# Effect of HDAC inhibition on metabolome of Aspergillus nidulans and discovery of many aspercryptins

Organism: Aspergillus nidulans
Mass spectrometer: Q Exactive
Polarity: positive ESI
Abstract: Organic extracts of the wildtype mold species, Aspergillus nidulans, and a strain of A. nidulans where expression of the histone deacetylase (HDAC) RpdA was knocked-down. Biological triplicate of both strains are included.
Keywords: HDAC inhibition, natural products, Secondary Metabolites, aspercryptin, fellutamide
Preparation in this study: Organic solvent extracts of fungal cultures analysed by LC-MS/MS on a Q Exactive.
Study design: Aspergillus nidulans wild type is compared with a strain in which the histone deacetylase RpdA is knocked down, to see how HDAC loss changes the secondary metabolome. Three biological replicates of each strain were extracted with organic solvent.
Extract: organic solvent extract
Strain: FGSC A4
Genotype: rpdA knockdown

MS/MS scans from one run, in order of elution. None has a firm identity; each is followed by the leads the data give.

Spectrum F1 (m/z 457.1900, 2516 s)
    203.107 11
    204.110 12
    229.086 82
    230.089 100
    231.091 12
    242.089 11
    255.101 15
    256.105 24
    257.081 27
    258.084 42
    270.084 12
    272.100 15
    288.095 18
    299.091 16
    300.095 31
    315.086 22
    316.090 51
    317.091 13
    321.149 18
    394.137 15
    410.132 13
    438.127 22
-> Reads as metal adduct ion. (p = 0.55)

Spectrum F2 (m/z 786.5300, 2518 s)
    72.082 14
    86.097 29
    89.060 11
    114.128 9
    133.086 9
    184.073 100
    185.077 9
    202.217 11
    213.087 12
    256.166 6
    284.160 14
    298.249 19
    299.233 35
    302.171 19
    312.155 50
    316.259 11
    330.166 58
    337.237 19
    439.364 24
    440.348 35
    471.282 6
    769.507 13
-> Mass differences fit NH3 to 769.507. Low-mass fragments fit 114.128 C7H16N+, 89.060 C4H9O2+, 86.097 C5H12N+, 72.082 C4H10N+.

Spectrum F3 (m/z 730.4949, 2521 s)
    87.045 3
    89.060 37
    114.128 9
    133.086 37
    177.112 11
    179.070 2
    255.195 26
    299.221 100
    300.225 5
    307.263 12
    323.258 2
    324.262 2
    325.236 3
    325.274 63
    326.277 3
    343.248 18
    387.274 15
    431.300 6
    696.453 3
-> Likely formula C35H68O14 ([M+NH4]+, ion C35H72NO14+). (p = 0.79).
Peak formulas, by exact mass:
  m/z 387.274 C21H39O6+
  m/z 343.248 C19H35O5+
  m/z 325.274 C20H37O3+
  m/z 307.263 C20H35O2+
  m/z 299.221 C17H31O4+
  m/z 255.195 C15H27O3+
  m/z 177.112 C8H17O4+
  m/z 133.086 C6H13O3+
  m/z 89.060 C4H9O2+

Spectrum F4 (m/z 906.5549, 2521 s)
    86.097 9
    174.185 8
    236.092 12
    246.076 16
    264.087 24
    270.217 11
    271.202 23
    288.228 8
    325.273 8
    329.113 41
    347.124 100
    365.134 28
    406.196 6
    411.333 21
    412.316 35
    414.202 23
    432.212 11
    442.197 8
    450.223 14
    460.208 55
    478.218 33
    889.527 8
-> Low-mass fragments fit 174.185 C10H24NO+, 86.097 C5H12N+.

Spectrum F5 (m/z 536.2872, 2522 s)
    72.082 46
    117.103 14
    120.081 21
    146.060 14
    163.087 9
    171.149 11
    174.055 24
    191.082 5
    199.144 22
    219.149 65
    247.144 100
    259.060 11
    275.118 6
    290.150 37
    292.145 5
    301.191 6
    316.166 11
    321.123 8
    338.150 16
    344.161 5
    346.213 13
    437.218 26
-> Likely formula C29H37N5O5 ([M+H]+, ion C29H38N5O5+). (p = 0.82).
Peak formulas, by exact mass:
  m/z 437.218 C24H29N4O4+ (loss of C5H9NO)
  m/z 346.213 C19H28N3O3+
  m/z 344.161 C18H22N3O4+
  m/z 338.150 C19H20N3O3+
  m/z 321.123 C19H17N2O3+
  m/z 316.166 C17H22N3O3+
  m/z 301.191 C18H25N2O2+
  m/z 292.145 C18H18N3O+
  m/z 290.150 C15H20N3O3+
  m/z 275.118 C18H15N2O+
  m/z 259.060 C14H11O5+
  m/z 247.144 C14H19N2O2+
  m/z 219.149 C13H19N2O+
  m/z 199.144 C10H19N2O2+
  m/z 191.082 C10H11N2O2+
  m/z 174.055 C10H8NO2+
  m/z 171.149 C9H19N2O+
  m/z 163.087 C9H11N2O+
  m/z 146.060 C9H8NO+
  m/z 120.081 C8H10N+
  m/z 117.103 C5H13N2O+
  m/z 72.082 C4H10N+

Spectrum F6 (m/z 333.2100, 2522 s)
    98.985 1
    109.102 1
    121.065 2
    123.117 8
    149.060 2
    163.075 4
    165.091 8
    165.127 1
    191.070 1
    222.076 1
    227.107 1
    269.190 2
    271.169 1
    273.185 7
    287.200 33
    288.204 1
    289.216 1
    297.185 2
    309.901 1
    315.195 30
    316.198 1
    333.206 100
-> Low-mass fragments fit 123.117 C9H15+, 121.065 C8H9O+.

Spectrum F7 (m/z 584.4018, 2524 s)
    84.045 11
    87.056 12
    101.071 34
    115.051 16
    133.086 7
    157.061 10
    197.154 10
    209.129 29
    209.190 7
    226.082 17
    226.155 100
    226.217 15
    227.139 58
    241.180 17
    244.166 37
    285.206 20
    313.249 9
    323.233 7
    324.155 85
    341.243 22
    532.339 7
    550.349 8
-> [M+H]+ of C29H53N5O7; a weak lead is CCCCCCCCCCCC(O)CC(=O)NC(CC(N)=O)C(=O)NC(CCC(N)=O)C(=O)NC(C=O)CC(C)C or something close to it. Likely class: Carboxylic acids and derivatives. (p = 0.51).
Candidates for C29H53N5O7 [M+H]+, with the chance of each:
  CCCCCCCCCCCC(O)CC(=O)NC(CC(N)=O)C(=O)NC(CCC(N)=O)C(=O)NC(C=O)CC(C)C (32%)
  not listed (68%)
Peak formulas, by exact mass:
  m/z 324.155 C15H22N3O5+
  m/z 323.233 C18H31N2O3+
  m/z 313.249 C17H33N2O3+
  m/z 285.206 C16H29O4+
  m/z 244.166 C11H22N3O3+
  m/z 241.180 C14H25O3+
  m/z 227.139 C11H19N2O3+
  m/z 226.217 C14H28NO+
  m/z 226.155 C11H20N3O2+
  m/z 226.082 C9H12N3O4+
  m/z 209.190 C14H25O+
  m/z 209.129 C11H17N2O2+
  m/z 197.154 C12H21O2+
  m/z 157.061 C6H9N2O3+
  m/z 115.051 C4H7N2O2+
  m/z 101.071 C4H9N2O+
  m/z 87.056 C3H7N2O+
  m/z 84.045 C4H6NO+

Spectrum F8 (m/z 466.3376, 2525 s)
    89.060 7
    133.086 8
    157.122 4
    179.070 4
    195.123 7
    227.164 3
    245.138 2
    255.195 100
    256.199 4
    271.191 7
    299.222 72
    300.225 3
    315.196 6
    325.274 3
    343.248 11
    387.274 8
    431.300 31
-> Mass differences fit H2O + NH3 to 431.300. Low-mass fragments fit 89.060 C4H9O2+. Formula candidates: C23H48NO8+ (64% of fragment height).

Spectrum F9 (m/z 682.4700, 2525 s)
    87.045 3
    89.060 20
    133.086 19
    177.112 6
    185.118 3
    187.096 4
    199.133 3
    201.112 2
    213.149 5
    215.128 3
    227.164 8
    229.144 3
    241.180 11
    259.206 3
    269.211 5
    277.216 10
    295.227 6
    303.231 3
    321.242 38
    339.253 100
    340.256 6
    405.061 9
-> Likely formula C34H64O12 ([M+NH4]+, ion C34H68NO12+). (p = 0.90).
Peak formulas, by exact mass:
  m/z 339.253 C20H35O4+
  m/z 321.242 C20H33O3+
  m/z 295.227 C18H31O3+
  m/z 277.216 C18H29O2+
  m/z 269.211 C16H29O3+
  m/z 241.180 C14H25O3+
  m/z 227.164 C13H23O3+
  m/z 213.149 C12H21O3+
  m/z 177.112 C8H17O4+
  m/z 133.086 C6H13O3+
  m/z 89.060 C4H9O2+

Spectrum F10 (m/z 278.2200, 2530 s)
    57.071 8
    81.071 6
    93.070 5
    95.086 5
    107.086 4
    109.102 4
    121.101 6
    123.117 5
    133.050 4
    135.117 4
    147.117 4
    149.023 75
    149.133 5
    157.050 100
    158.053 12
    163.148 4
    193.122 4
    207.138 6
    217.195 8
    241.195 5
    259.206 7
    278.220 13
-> Low-mass fragments fit 123.117 C9H15+, 81.071 C6H9+, 57.071 C4H9+.

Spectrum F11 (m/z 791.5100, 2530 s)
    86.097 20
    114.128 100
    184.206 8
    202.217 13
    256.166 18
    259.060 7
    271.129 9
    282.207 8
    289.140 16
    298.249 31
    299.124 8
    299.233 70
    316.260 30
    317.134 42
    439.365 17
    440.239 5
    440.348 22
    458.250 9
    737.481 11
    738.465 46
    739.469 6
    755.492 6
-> Mass differences fit 3 H2O to 737.481. Low-mass fragments fit 114.128 C7H16N+, 86.097 C5H12N+. Commonly read as 86.097 (leucine or isoleucine immonium), though other structures fit.

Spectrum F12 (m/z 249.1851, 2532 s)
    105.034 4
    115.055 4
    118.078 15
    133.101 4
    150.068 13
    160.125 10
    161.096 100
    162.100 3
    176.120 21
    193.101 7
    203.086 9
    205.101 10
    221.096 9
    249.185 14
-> Likely formula C16H24O2 ([M+H]+, ion C16H25O2+). (p = 0.74).
Peak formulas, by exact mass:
  m/z 249.185 C16H25O2+ precursor
  m/z 176.120 C12H16O+•
  m/z 161.096 C11H13O+ (loss of C5H12O)
  m/z 160.125 C12H16+•
  m/z 150.068 C9H10O2+•
  m/z 118.078 C9H10+•
  m/z 115.055 C9H7+
  m/z 105.034 C7H5O+

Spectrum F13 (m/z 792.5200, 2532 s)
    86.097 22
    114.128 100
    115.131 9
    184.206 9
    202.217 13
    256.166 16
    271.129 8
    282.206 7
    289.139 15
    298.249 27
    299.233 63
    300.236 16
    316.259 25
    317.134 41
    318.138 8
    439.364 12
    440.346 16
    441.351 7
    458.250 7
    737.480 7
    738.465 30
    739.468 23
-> Low-mass fragments fit 114.128 C7H16N+, 86.097 C5H12N+. Commonly read as 86.097 (leucine or isoleucine immonium), though other structures fit.

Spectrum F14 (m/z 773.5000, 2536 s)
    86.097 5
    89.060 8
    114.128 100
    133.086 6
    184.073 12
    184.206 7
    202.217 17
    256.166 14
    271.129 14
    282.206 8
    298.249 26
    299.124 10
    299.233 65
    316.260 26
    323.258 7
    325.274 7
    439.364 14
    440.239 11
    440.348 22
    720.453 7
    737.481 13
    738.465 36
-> Mass differences fit H2O + NH3 to 738.465, 2 H2O to 737.481. Low-mass fragments fit 114.128 C7H16N+, 89.060 C4H9O2+, 86.097 C5H12N+.

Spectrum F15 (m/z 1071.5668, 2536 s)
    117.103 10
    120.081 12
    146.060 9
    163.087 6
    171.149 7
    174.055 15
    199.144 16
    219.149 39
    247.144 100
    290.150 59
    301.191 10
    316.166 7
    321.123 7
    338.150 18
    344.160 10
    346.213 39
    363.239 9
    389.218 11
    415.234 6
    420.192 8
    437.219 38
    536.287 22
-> Likely formula C29H37N5O5 ([2M+H]+, ion C58H75N10O10+). This ion alone may not settle the call. (p = 0.73).
Peak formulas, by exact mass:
  m/z 316.166 C17H22N3O3+
  m/z 301.191 C18H25N2O2+
  m/z 290.150 C15H20N3O3+
  m/z 247.144 C14H19N2O2+
  m/z 219.149 C13H19N2O+
  m/z 199.144 C10H19N2O2+
  m/z 174.055 C10H8NO2+
  m/z 171.149 C9H19N2O+
  m/z 163.087 C9H11N2O+
  m/z 146.060 C9H8NO+
  m/z 120.081 C8H10N+
  m/z 117.103 C5H13N2O+

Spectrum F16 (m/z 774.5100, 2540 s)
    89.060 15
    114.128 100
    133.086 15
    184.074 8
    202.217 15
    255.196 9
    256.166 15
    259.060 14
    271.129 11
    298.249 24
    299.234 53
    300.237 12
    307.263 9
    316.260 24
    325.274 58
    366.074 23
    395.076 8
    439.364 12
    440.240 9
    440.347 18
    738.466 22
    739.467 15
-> Low-mass fragments fit 114.128 C7H16N+, 89.060 C4H9O2+. Commonly read as 89.060 (polyethylene glycol unit), though other structures fit.

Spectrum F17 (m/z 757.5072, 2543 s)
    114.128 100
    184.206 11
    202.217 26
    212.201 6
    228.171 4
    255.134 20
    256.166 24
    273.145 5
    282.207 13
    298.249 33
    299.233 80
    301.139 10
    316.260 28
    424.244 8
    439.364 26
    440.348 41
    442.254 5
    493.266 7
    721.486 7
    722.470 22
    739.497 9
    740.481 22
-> Ion formula probably C37H69N6O10+. (p = 0.65).
Peak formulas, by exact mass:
  m/z 740.481 C37H66N5O10+ (loss of NH3)
  m/z 739.497 C37H67N6O9+ (loss of H2O)
  m/z 722.470 C37H64N5O9+ (loss of H2O + NH3)
  m/z 721.486 C37H65N6O8+ (loss of 2 H2O)
  m/z 439.364 C24H47N4O3+
  m/z 316.260 C16H34N3O3+
  m/z 301.139 C13H21N2O6+
  m/z 299.233 C16H31N2O3+
  m/z 298.249 C16H32N3O2+
  m/z 282.207 C16H28NO3+
  m/z 273.145 C12H21N2O5+
  m/z 256.166 C12H22N3O3+
  m/z 255.134 C12H19N2O4+
  m/z 212.201 C13H26NO+
  m/z 202.217 C12H28NO+
  m/z 184.206 C12H26N+
  m/z 114.128 C7H16N+

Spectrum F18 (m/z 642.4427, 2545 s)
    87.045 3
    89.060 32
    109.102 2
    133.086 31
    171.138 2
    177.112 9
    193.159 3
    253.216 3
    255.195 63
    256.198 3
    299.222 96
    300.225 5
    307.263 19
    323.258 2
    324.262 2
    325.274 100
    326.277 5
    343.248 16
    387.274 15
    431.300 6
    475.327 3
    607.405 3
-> Likely formula C31H60O12 ([M+NH4]+, ion C31H64NO12+). (p = 0.88).
Peak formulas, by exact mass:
  m/z 343.248 C19H35O5+
  m/z 325.274 C20H37O3+
  m/z 307.263 C20H35O2+
  m/z 299.222 C17H31O4+
  m/z 255.195 C15H27O3+
  m/z 177.112 C8H17O4+
  m/z 133.086 C6H13O3+
  m/z 89.060 C4H9O2+

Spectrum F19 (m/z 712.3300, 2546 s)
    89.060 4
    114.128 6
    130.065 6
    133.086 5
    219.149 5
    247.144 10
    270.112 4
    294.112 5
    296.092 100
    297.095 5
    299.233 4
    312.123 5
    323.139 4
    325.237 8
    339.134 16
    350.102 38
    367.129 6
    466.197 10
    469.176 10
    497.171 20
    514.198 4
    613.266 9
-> Low-mass fragments fit 130.065 C9H8N+, 114.128 C7H16N+.

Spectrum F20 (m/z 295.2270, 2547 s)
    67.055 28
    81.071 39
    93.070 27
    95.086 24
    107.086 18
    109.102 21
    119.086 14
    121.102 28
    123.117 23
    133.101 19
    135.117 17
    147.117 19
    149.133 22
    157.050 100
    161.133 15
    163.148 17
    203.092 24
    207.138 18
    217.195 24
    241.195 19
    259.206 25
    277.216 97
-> Composition C18H31O3+; not identified further. (p = 1.00).
Peak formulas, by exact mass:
  m/z 277.216 C18H29O2+ (loss of H2O)
  m/z 259.206 C18H27O+ (loss of 2 H2O)
  m/z 241.195 C18H25+ (loss of 3 H2O)
  m/z 217.195 C16H25+ (loss of C2H6O3)
  m/z 207.138 C13H19O2+ (loss of C5H12O)
  m/z 163.148 C12H19+
  m/z 161.133 C12H17+
  m/z 149.133 C11H17+
  m/z 147.117 C11H15+
  m/z 135.117 C10H15+
  m/z 133.101 C10H13+
  m/z 123.117 C9H15+
  m/z 121.102 C9H13+
  m/z 119.086 C9H11+
  m/z 109.102 C8H13+
  m/z 107.086 C8H11+
  m/z 95.086 C7H11+
  m/z 93.070 C7H9+
  m/z 81.071 C6H9+
  m/z 67.055 C5H7+

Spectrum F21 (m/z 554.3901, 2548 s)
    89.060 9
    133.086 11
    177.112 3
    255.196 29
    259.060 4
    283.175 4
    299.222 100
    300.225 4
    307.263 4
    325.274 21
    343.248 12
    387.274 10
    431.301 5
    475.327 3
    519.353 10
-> Likely formula C27H52O10 ([M+NH4]+, ion C27H56NO10+). (p = 0.87).
Peak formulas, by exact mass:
  m/z 519.353 C27H51O9+ (loss of H2O + NH3)
  m/z 299.222 C17H31O4+
  m/z 283.175 C12H27O7+
  m/z 255.196 C15H27O3+
  m/z 133.086 C6H13O3+
  m/z 89.060 C4H9O2+

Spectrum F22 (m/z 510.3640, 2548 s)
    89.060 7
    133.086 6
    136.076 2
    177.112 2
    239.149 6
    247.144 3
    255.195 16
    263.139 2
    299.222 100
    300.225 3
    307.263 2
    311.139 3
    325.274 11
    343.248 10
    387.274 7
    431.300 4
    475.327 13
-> Likely formula C25H48O9 ([M+NH4]+, ion C25H52NO9+). Much of the strong signal is not assigned to this ion.
